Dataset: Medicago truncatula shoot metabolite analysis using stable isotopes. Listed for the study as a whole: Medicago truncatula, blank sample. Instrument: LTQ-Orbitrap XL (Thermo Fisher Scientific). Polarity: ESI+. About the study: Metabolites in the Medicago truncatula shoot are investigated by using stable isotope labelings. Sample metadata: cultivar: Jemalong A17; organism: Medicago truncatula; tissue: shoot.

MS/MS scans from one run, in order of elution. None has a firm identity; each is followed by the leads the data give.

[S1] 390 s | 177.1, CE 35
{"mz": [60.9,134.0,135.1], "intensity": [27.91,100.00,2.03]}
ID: Tentative composition C4H9N4O4+. The call may need more than this one scan.
Chance of each structure for C4H8N4O4 [M+H]+: 0.49 Allantoic acid, NC(=O)NC(NC(N)=O)C(=O)O; 0.51 something else

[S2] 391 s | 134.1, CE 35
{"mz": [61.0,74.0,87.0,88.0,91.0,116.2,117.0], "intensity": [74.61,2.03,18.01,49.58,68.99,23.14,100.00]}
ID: Tentative composition C3H8N3O3+. The call may need more than this one scan.

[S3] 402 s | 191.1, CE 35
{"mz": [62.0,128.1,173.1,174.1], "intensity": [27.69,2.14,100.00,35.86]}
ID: Tentative composition C7H15N2O4+. The call may need more than this one scan.

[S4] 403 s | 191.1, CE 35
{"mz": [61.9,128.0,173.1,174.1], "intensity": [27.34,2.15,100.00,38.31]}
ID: Tentative composition C7H15N2O4+. The call may need more than this one scan.

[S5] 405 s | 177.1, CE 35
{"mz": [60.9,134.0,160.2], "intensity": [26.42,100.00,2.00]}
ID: Tentative composition C4H9N4O4+. The call may need more than this one scan.

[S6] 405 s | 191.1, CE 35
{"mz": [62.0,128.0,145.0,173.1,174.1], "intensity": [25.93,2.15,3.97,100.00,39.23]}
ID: Tentative composition C7H15N2O4+. The call may need more than this one scan.

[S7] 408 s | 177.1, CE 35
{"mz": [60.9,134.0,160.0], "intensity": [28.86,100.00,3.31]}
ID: Tentative composition C4H9N4O4+. The call may need more than this one scan.

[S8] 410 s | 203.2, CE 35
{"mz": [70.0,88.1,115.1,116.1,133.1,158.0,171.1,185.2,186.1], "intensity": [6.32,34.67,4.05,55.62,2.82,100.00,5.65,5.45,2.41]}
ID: Tentative composition C8H19N4O2+. The call may need more than this one scan.
